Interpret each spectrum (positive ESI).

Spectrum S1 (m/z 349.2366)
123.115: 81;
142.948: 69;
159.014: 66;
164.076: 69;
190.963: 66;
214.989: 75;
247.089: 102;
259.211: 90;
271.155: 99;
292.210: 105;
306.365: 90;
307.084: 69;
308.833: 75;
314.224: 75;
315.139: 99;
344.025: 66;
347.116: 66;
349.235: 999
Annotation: Best ion formula, uncertain: C19H34NaO4+. Another ion of the same compound would help confirm this. tR 342 s.

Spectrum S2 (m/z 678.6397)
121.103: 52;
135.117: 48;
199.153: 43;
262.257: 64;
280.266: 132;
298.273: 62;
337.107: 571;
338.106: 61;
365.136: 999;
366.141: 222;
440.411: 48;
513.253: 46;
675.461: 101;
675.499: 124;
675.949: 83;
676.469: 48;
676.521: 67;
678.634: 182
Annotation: Best ion formula, uncertain: C43H84NO4+. tR 577 s.

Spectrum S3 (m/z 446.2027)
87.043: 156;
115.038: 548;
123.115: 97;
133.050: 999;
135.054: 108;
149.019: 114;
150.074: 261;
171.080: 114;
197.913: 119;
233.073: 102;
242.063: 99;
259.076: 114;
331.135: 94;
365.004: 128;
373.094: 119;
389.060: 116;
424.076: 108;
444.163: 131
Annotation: Ion C20H32NO10+, likely [M+NH4]+ of C20H28O10; structure open. tR 174 s.
Peak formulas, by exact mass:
171.080: C12H11O+
133.050: C5H9O4+
115.038: C5H7O3+
Candidates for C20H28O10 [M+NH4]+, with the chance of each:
Furcatin, C=CCc1ccc(OC2OC(COC3OCC(O)(CO)C3O)C(O)C(O)C2O)cc1 0.21
CC=Cc1ccc(OC2OC(COC3OCC(O)(CO)C3O)C(O)C(O)C2O)cc1 0.11
CC=Cc1ccc(OC2OC(CO)C(O)C(O)C2OC2OCC(O)(CO)C2O)cc1 0.08
C=CCc1ccc(OC2OC(COC3OCC(O)C(O)C3O)C(O)C(O)C2O)cc1 0.04
something else 0.56

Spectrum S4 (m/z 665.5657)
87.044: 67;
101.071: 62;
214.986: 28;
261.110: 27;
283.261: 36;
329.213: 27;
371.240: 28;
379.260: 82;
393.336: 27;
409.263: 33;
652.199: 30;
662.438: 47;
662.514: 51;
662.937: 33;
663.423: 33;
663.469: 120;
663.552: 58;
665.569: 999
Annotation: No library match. No formula scored well. By mass alone: 101.071 C4H9N2O+, 87.044 C4H7O2+. tR 635 s.

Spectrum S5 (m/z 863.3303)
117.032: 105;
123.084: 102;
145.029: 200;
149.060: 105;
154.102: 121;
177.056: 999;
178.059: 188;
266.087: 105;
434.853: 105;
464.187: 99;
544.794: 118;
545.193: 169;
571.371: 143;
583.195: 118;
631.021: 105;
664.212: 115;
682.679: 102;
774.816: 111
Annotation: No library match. No formula scored well. tR 289 s.

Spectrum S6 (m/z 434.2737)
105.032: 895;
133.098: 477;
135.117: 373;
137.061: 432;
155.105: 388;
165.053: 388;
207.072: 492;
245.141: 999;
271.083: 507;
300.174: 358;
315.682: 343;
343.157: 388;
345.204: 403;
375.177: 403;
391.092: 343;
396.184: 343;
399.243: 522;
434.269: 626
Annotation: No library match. No formula scored well. By mass alone: 135.117 C10H15+. tR 265 s.

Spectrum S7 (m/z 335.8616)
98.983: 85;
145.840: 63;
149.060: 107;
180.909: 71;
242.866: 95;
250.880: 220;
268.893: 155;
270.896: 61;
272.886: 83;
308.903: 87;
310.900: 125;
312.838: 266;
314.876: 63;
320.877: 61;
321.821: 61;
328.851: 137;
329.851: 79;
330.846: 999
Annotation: Reads as inorganic or metal-containing ion. tR 679 s.

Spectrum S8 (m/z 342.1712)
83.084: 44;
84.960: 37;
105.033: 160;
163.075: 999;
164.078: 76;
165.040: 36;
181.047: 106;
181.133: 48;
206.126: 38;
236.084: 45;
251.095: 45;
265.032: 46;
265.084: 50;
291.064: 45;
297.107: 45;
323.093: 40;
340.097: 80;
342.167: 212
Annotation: Best ion formula, uncertain: C20H24NO4+. tR 140 s.
Peak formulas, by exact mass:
342.167: C20H24NO4+ (precursor)
265.084: C17H13O3+ (C3H11NO lost)
163.075: C10H11O2+ (C10H13NO2 lost)
105.033: C7H5O+

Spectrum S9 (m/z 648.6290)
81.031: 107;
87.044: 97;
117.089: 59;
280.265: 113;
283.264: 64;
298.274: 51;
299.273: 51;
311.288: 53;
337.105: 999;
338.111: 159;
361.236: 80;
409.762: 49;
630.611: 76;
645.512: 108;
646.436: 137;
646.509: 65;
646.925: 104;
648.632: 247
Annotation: Best ion formula, uncertain: C42H82NO3+. tR 594 s.

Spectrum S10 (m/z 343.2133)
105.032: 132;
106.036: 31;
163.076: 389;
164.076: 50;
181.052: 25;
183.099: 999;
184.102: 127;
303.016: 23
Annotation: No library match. Candidate ion formulas, none certain: C19H27N4O2+ (55% of fragment height). tR 59 s.

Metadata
Organism: Homo sapiens
Mass spectrometer: maXis
Study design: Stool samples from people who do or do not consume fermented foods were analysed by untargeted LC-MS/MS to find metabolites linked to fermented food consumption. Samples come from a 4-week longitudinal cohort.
Material: feces
Project: Danone fermentation study
